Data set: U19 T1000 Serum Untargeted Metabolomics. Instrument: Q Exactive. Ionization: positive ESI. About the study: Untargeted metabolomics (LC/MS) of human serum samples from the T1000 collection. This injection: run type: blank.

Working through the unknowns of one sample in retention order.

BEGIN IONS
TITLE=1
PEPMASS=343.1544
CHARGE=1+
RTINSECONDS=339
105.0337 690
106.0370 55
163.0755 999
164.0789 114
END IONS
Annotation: [M+H]+ of C20H22O5; best candidate, uncertain: Di(propylene glycol) dibenzoate, CC(COCC(C)OC(=O)c1ccccc1)OC(=O)c1ccccc1. Class: Benzene and substituted derivatives.
Candidates for C20H22O5 [M+H]+, with the chance of each: Di(propylene glycol) dibenzoate, CC(COCC(C)OC(=O)c1ccccc1)OC(=O)c1ccccc1 (61%); 2-(2-benzoyloxypropoxy)propyl benzoate, CC(COC(=O)c1ccccc1)OCC(C)OC(=O)c1ccccc1 (11%); 3-(3-benzoyloxypropoxy)propyl benzoate, O=C(OCCCOCCCOC(=O)c1ccccc1)c1ccccc1 (10%); 2-(1-benzoyloxypropan-2-yloxy)propyl benzoate, CC(COC(=O)c1ccccc1)OC(C)COC(=O)c1ccccc1 (9%); something else (9%)
Peaks: m/z 105.0337 C7H5O+; m/z 163.0755 C10H11O2+ loss of C10H12O3

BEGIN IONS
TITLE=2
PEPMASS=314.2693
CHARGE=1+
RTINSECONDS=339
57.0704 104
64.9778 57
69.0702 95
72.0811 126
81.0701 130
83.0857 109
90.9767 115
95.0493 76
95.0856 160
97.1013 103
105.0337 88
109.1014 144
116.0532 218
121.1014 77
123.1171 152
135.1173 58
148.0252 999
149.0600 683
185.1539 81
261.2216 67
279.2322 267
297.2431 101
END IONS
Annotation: Likely formula C18H32O3 ([M+NH4]+, ion C18H36NO3+).

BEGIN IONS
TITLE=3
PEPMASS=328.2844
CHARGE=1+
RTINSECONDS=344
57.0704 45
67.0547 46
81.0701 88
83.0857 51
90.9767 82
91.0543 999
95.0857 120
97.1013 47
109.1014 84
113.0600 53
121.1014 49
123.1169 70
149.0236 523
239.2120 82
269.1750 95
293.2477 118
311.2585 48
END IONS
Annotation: Tentative composition C19H38NO3+.
Peaks: m/z 57.0704 C4H9+; m/z 67.0547 C5H7+; m/z 81.0701 C6H9+; m/z 83.0857 C6H11+; m/z 91.0543 C7H7+; m/z 95.0857 C7H11+; m/z 97.1013 C7H13+; m/z 109.1014 C8H13+; m/z 113.0600 C6H9O2+; m/z 121.1014 C9H13+; m/z 123.1169 C9H15+; m/z 293.2477 C19H33O2+ loss of H2O + NH3; m/z 311.2585 C19H35O3+ loss of NH3

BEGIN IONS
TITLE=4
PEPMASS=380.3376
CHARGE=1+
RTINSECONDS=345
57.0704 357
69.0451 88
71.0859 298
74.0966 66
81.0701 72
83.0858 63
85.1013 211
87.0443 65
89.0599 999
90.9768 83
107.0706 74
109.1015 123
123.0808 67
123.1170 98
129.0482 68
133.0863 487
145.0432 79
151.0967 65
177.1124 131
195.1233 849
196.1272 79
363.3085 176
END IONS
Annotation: Likely 3,6,9,12-Tetraoxatetracosan-1-ol, CCCCCCCCCCCCOCCOCCOCCOCCO or a close isomer (C20H42O5, [M+NH4]+). Class: Organooxygen compounds.
Candidates for C20H42O5 [M+NH4]+, with the chance of each: 3,6,9,12-Tetraoxatetracosan-1-ol, CCCCCCCCCCCCOCCOCCOCCOCCO (76%); 2-[2-[2-[2-(5-methylundecoxy)ethoxy]ethoxy]ethoxy]ethanol, CCCCCCC(C)CCCCOCCOCCOCCOCCO (5%); something else (19%)
Peaks: m/z 57.0704 C4H9+; m/z 71.0859 C5H11+; m/z 81.0701 C6H9+; m/z 83.0858 C6H11+; m/z 85.1013 C6H13+; m/z 87.0443 C4H7O2+; m/z 107.0706 C4H11O3+; m/z 109.1015 C8H13+; m/z 123.1170 C9H15+; m/z 151.0967 C6H15O4+; m/z 195.1233 C8H19O5+ loss of C12H27N

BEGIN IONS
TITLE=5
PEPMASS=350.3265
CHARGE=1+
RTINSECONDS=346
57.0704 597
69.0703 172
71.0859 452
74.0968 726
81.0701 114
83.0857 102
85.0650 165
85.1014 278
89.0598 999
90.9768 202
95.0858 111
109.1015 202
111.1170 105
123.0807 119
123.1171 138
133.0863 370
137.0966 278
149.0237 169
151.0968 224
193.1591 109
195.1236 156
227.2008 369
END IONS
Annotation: Tentative composition C19H44NO4+.
Peaks: m/z 57.0704 C4H9+; m/z 69.0703 C5H9+; m/z 71.0859 C5H11+; m/z 81.0701 C6H9+; m/z 83.0857 C6H11+; m/z 85.0650 C5H9O+; m/z 85.1014 C6H13+; m/z 95.0858 C7H11+; m/z 109.1015 C8H13+; m/z 111.1170 C8H15+; m/z 123.1171 C9H15+; m/z 137.0966 C9H13O+; m/z 151.0968 C6H15O4+ loss of C13H29N

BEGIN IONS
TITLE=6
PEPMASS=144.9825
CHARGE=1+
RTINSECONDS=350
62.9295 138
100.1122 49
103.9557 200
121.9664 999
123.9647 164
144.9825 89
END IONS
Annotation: Reads as inorganic or metal-containing ion.

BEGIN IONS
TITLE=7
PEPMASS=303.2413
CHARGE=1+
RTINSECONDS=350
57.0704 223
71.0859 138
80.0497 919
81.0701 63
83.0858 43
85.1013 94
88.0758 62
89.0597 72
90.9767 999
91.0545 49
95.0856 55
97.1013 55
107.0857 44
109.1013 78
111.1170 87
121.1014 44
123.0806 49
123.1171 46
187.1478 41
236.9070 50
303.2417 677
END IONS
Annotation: Likely formula C17H32N2O ([M+Na]+, ion C17H32N2NaO+). This ion alone may not settle the call.
Peaks: m/z 57.0704 C4H9+; m/z 71.0859 C5H11+; m/z 80.0497 C5H6N+; m/z 81.0701 C6H9+; m/z 83.0858 C6H11+; m/z 85.1013 C6H13+; m/z 88.0758 C4H10NO+; m/z 91.0545 C7H7+; m/z 95.0856 C7H11+; m/z 97.1013 C7H13+; m/z 107.0857 C8H11+ loss of C9H21N2NaO; m/z 109.1013 C8H13+ loss of C9H19N2NaO; m/z 111.1170 C8H15+ loss of C9H17N2NaO; m/z 121.1014 C9H13+ loss of C8H19N2NaO; m/z 123.1171 C9H15+ loss of C8H17N2NaO; m/z 187.1478 C14H19+ loss of C3H13N2NaO; m/z 303.2417 C17H32N2NaO+ precursor

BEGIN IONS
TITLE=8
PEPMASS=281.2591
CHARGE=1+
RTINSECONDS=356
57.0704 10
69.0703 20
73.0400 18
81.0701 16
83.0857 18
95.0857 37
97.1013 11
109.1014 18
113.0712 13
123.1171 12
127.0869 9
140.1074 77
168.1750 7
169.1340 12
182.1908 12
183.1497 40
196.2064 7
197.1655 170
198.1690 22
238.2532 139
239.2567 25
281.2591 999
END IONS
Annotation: Tentative composition C17H33N2O+.
Peaks: m/z 57.0704 C4H9+; m/z 69.0703 C5H9+; m/z 73.0400 C2H5N2O+; m/z 81.0701 C6H9+; m/z 83.0857 C6H11+ loss of C11H22N2O; m/z 95.0857 C7H11+ loss of C10H22N2O; m/z 97.1013 C7H13+ loss of C10H20N2O; m/z 109.1014 C8H13+ loss of C9H20N2O; m/z 113.0712 C5H9N2O+ loss of C12H24; m/z 123.1171 C9H15+ loss of C8H18N2O; m/z 127.0869 C6H11N2O+ loss of C11H22; m/z 140.1074 C8H14NO+ loss of C9H19N; m/z 168.1750 C11H22N+ loss of C6H11NO; m/z 169.1340 C9H17N2O+ loss of C8H16; m/z 182.1908 C12H24N+ loss of C5H9NO; m/z 183.1497 C10H19N2O+ loss of C7H14; m/z 196.2064 C13H26N+ loss of C4H7NO; m/z 197.1655 C11H21N2O+ loss of C6H12; m/z 238.2532 C16H32N+ loss of HNCO; m/z 281.2591 C17H33N2O+ precursor

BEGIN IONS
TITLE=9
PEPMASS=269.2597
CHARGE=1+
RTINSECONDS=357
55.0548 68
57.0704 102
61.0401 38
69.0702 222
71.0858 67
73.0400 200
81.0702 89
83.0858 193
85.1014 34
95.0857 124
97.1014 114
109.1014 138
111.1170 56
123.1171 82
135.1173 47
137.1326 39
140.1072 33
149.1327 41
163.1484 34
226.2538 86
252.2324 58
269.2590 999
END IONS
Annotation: Tentative composition C16H33N2O+.
Peaks: m/z 55.0548 C4H7+; m/z 57.0704 C4H9+; m/z 69.0702 C5H9+; m/z 71.0858 C5H11+ loss of C11H22N2O; m/z 73.0400 C2H5N2O+ loss of C14H28; m/z 81.0702 C6H9+ loss of C10H24N2O; m/z 83.0858 C6H11+ loss of C10H22N2O; m/z 85.1014 C6H13+ loss of C10H20N2O; m/z 95.0857 C7H11+ loss of C9H22N2O; m/z 97.1014 C7H13+ loss of C9H20N2O; m/z 109.1014 C8H13+ loss of C8H20N2O; m/z 111.1170 C8H15+ loss of C8H18N2O; m/z 123.1171 C9H15+ loss of C7H18N2O; m/z 135.1173 C10H15+ loss of C6H18N2O; m/z 137.1326 C10H17+ loss of C6H16N2O; m/z 140.1072 C8H14NO+ loss of C8H19N; m/z 226.2538 C15H32N+ loss of HNCO; m/z 252.2324 C16H30NO+ loss of NH3; m/z 269.2590 C16H33N2O+ precursor

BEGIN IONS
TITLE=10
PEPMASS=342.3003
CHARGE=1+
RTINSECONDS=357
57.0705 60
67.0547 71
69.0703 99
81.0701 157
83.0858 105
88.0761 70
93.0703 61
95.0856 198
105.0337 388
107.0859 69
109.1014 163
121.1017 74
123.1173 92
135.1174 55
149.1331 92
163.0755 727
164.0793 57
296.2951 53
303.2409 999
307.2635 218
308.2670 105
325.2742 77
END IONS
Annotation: Likely formula C20H36O3 ([M+NH4]+, ion C20H40NO3+).

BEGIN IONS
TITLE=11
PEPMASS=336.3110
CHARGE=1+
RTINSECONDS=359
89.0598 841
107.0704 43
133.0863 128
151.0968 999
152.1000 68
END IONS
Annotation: Likely Triethylene Glycol Monododecyl Ether, CCCCCCCCCCCCOCCOCCOCCO or a close isomer (C18H38O4, [M+NH4]+). Class: Organooxygen compounds.
Candidates for C18H38O4 [M+NH4]+, with the chance of each: Triethylene Glycol Monododecyl Ether, CCCCCCCCCCCCOCCOCCOCCO (78%); 2-[2-(2-dodecan-2-yloxyethoxy)ethoxy]ethanol, CCCCCCCCCCC(C)OCCOCCOCCO (5%); 2-[2-(2-dodecan-3-yloxyethoxy)ethoxy]ethanol, CCCCCCCCCC(CC)OCCOCCOCCO (4%); something else (13%)
Peaks: m/z 107.0704 C4H11O3+; m/z 151.0968 C6H15O4+ loss of C12H27N

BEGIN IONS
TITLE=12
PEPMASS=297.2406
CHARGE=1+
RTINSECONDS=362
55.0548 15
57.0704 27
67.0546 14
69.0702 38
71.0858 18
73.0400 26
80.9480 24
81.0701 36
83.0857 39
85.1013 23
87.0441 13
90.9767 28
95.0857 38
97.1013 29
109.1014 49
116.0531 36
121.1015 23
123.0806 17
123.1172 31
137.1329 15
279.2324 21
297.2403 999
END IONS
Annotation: Likely formula C16H34O3 ([M+Na]+, ion C16H34NaO3+). This ion alone may not settle the call.
Peaks: m/z 55.0548 C4H7+; m/z 57.0704 C4H9+; m/z 67.0546 C5H7+; m/z 69.0702 C5H9+; m/z 71.0858 C5H11+; m/z 81.0701 C6H9+; m/z 83.0857 C6H11+; m/z 85.1013 C6H13+; m/z 87.0441 C4H7O2+; m/z 95.0857 C7H11+; m/z 97.1013 C7H13+; m/z 109.1014 C8H13+ loss of C8H21NaO3; m/z 121.1015 C9H13+ loss of C7H21NaO3; m/z 123.1172 C9H15+ loss of C7H19NaO3; m/z 137.1329 C10H17+ loss of C6H17NaO3; m/z 297.2403 C16H34NaO3+ precursor

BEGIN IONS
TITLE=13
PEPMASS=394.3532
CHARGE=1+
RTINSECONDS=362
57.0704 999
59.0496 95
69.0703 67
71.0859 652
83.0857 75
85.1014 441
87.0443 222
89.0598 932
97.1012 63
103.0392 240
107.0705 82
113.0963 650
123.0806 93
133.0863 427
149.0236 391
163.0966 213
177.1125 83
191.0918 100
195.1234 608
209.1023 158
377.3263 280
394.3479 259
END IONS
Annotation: Tentatively 2-[2-[2-(2-tridecoxyethoxy)ethoxy]ethoxy]ethanol, CCCCCCCCCCCCCOCCOCCOCCOCCO or a related isomer (C21H44O5, [M+NH4]+). Class: Organooxygen compounds.
Candidates for C21H44O5 [M+NH4]+, with the chance of each: 2-[2-[2-(2-tridecoxyethoxy)ethoxy]ethoxy]ethanol, CCCCCCCCCCCCCOCCOCCOCCOCCO (23%); 2-[2-[2-[2-(11-methyldodecoxy)ethoxy]ethoxy]ethoxy]ethanol, CC(C)CCCCCCCCCCOCCOCCOCCOCCO (6%); something else (71%)
Peaks: m/z 57.0704 C4H9+; m/z 59.0496 C3H7O+; m/z 69.0703 C5H9+; m/z 71.0859 C5H11+; m/z 83.0857 C6H11+; m/z 85.1014 C6H13+; m/z 87.0443 C4H7O2+; m/z 97.1012 C7H13+; m/z 103.0392 C4H7O3+; m/z 107.0705 C4H11O3+; m/z 113.0963 C7H13O+; m/z 163.0966 C7H15O4+; m/z 195.1234 C8H19O5+ loss of C13H29N; m/z 377.3263 C21H45O5+ loss of NH3

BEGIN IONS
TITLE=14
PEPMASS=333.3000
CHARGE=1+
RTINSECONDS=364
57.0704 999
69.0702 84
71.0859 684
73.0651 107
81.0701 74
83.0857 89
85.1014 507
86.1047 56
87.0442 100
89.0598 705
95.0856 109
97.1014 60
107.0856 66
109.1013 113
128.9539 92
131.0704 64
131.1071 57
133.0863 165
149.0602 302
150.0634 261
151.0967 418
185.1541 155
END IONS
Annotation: Tentatively 2-[2-(2-tridecoxyethoxy)ethoxy]ethanol, CCCCCCCCCCCCCOCCOCCOCCO or a related isomer (C19H40O4, [M+H]+). Class: Organooxygen compounds.
Candidates for C19H40O4 [M+H]+, with the chance of each: 2-[2-(2-tridecoxyethoxy)ethoxy]ethanol, CCCCCCCCCCCCCOCCOCCOCCO (60%); 2-[2-[2-(11-methyldodecoxy)ethoxy]ethoxy]ethanol, CC(C)CCCCCCCCCCOCCOCCOCCO (4%); something else (36%)
Peaks: m/z 57.0704 C4H9+; m/z 69.0702 C5H9+; m/z 71.0859 C5H11+; m/z 73.0651 C4H9O+; m/z 81.0701 C6H9+; m/z 83.0857 C6H11+; m/z 85.1014 C6H13+; m/z 87.0442 C4H7O2+; m/z 95.0856 C7H11+; m/z 97.1014 C7H13+; m/z 107.0856 C8H11+; m/z 109.1013 C8H13+; m/z 131.0704 C6H11O3+; m/z 131.1071 C7H15O2+; m/z 151.0967 C6H15O4+ loss of C13H26

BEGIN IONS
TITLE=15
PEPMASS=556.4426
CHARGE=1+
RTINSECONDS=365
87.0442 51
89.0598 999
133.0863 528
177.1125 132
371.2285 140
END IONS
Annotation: Likely Octaethylene glycol monododecyl ether, CCCCCCCCCCCCOCCOCCOCCOCCOCCOCCOCCOCCO or a close isomer (C28H58O9, [M+NH4]+). Class: Organooxygen compounds.
Candidates for C28H58O9 [M+NH4]+, with the chance of each: Octaethylene glycol monododecyl ether, CCCCCCCCCCCCOCCOCCOCCOCCOCCOCCOCCOCCO (72%); something else (28%)
Peaks: m/z 87.0442 C4H7O2+; m/z 89.0598 C4H9O2+; m/z 133.0863 C6H13O3+; m/z 177.1125 C8H17O4+; m/z 371.2285 C16H35O9+ loss of C12H27N

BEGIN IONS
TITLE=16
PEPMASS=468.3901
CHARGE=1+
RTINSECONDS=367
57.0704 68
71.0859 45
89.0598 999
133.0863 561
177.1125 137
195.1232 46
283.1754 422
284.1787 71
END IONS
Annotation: Likely formula C24H50O7 ([M+NH4]+, ion C24H54NO7+). Class: Organooxygen compounds.
Candidates for C24H50O7 [M+NH4]+, with the chance of each: Hexaethylene glycol monododecyl ether, CCCCCCCCCCCCOCCOCCOCCOCCOCCOCCO (38%); CCCCCCCCCCC(C)OCCOCCOCCOCCOCCOCCO (in silico) (5%); something else (57%)
Peaks: m/z 57.0704 C4H9+; m/z 71.0859 C5H11+; m/z 195.1232 C8H19O5+; m/z 283.1754 C12H27O7+ loss of C12H27N

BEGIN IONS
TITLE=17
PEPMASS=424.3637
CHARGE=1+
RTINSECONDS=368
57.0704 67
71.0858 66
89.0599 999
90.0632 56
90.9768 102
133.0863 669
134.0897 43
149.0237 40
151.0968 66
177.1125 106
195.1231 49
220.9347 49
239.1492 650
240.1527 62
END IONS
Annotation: Likely Laureth-5, CCCCCCCCCCCCOCCOCCOCCOCCOCCO or a close isomer (C22H46O6, [M+NH4]+). Class: Organooxygen compounds.
Candidates for C22H46O6 [M+NH4]+, with the chance of each: Laureth-5, CCCCCCCCCCCCOCCOCCOCCOCCOCCO (49%); CCCCCCCCCCC(C)OCCOCCOCCOCCOCCO (17%); CCCCCCCCCC(CC)OCCOCCOCCOCCOCCO (9%); CCCCCCCC(CCCC)OCCOCCOCCOCCOCCO (4%); something else (21%)
Peaks: m/z 57.0704 C4H9+; m/z 71.0858 C5H11+; m/z 151.0968 C6H15O4+; m/z 195.1231 C8H19O5+; m/z 239.1492 C10H23O6+ loss of C12H27N

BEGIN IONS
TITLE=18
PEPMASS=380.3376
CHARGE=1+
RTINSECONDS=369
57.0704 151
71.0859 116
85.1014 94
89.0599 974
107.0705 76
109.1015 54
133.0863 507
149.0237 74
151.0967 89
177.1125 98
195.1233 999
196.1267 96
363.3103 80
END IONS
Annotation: Tentatively 3,6,9,12-Tetraoxatetracosan-1-ol, CCCCCCCCCCCCOCCOCCOCCOCCO or a related isomer (C20H42O5, [M+NH4]+). Class: Organooxygen compounds.
Candidates for C20H42O5 [M+NH4]+, with the chance of each: 3,6,9,12-Tetraoxatetracosan-1-ol, CCCCCCCCCCCCOCCOCCOCCOCCO (68%); 2-[2-[2-(2-dodecan-2-yloxyethoxy)ethoxy]ethoxy]ethanol, CCCCCCCCCCC(C)OCCOCCOCCOCCO (9%); 2-[2-[2-(2-dodecan-3-yloxyethoxy)ethoxy]ethoxy]ethanol, CCCCCCCCCC(CC)OCCOCCOCCOCCO (6%); something else (17%)
Peaks: m/z 57.0704 C4H9+; m/z 71.0859 C5H11+; m/z 85.1014 C6H13+; m/z 107.0705 C4H11O3+; m/z 109.1015 C8H13+; m/z 151.0967 C6H15O4+; m/z 195.1233 C8H19O5+ loss of C12H27N; m/z 363.3103 C20H43O5+ loss of NH3

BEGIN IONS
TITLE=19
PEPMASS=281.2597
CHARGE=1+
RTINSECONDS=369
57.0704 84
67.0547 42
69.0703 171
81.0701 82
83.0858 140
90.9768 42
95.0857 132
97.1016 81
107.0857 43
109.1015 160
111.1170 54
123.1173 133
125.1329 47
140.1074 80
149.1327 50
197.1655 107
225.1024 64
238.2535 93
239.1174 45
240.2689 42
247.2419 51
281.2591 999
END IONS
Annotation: Precursor loses HNCO to 238.2535. Small ions: 149.1327 C11H17+, 140.1074 C8H14NO+, 125.1329 C9H17+, 123.1173 C9H15+, 111.1170 C8H15+, 109.1015 C8H13+, 107.0857 C8H11+, 97.1016 C7H13+, 95.0857 C7H11+, 83.0858 C6H11+, 81.0701 C6H9+, 69.0703 C5H9+, 67.0547 C5H7+, 57.0704 C4H9+. Formula candidates: C17H33N2O+ (score 0.28, explains 84%).

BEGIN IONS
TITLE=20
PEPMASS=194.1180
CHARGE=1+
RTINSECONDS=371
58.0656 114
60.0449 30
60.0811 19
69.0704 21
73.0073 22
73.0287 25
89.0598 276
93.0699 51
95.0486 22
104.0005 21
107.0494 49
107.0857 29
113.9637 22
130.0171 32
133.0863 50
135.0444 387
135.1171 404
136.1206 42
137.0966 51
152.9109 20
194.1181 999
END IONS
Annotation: Tentative composition C11H16NO2+.
Candidates, with the chance of each: (3-carboxyphenyl)methyl-trimethylazanium, C[N+](C)(C)Cc1cccc(C(=O)O)c1 as [M]+ (30%); (4-carboxyphenyl)methyl-trimethylazanium, C[N+](C)(C)Cc1ccc(C(=O)O)cc1 as [M]+ (17%); 1,3-Benzodioxolylbutanamine, CCC(N)Cc1ccc2c(c1)OCO2 as [M+H]+ (7%); something else (46%)
Peaks: m/z 58.0656 C3H8N+ loss of C8H8O2; m/z 60.0449 C2H6NO+ loss of C9H10O; m/z 60.0811 C3H10N+ loss of C8H6O2; m/z 69.0704 C5H9+ loss of C6H7NO2; m/z 73.0287 C3H5O2+ loss of C8H11N; m/z 93.0699 C7H9+ loss of C4H7NO2; m/z 95.0486 C6H7O+ loss of C5H9NO; m/z 107.0494 C7H7O+ loss of C4H9NO; m/z 107.0857 C8H11+ loss of C3H5NO2; m/z 135.0444 C8H7O2+ loss of C3H9N; m/z 135.1171 C10H15+ loss of CHNO2; m/z 137.0966 C9H13O+ loss of C2H3NO; m/z 194.1181 C11H16NO2+ precursor

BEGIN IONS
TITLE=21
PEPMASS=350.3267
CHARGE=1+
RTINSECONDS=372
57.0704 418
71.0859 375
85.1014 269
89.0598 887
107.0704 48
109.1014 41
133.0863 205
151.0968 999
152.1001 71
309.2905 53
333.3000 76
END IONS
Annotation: Tentatively 2-[2-(2-tridecoxyethoxy)ethoxy]ethanol, CCCCCCCCCCCCCOCCOCCOCCO or a related isomer (C19H40O4, [M+NH4]+). Class: Organooxygen compounds.
Candidates for C19H40O4 [M+NH4]+, with the chance of each: 2-[2-(2-tridecoxyethoxy)ethoxy]ethanol, CCCCCCCCCCCCCOCCOCCOCCO (58%); 2-[2-[2-(11-methyldodecoxy)ethoxy]ethoxy]ethanol, CC(C)CCCCCCCCCCOCCOCCOCCO (7%); something else (35%)
Peaks: m/z 57.0704 C4H9+; m/z 71.0859 C5H11+; m/z 85.1014 C6H13+; m/z 107.0704 C4H11O3+; m/z 109.1014 C8H13+; m/z 151.0968 C6H15O4+ loss of C13H29N; m/z 333.3000 C19H41O4+ loss of NH3

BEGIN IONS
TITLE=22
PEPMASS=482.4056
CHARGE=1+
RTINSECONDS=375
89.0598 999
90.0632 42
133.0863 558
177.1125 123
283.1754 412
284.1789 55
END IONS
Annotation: Likely formula C25H52O7 ([M+NH4]+, ion C25H56NO7+). Class: Organooxygen compounds.
Candidates for C25H52O7 [M+NH4]+, with the chance of each: CCCCCCCCCCCCCOCCOCCOCCOCCOCCOCCO (27%); CCCCCCCCCCCC(C)OCCOCCOCCOCCOCCOCCO (in silico) (8%); something else (65%)
Peaks: m/z 283.1754 C12H27O7+ loss of C13H29N
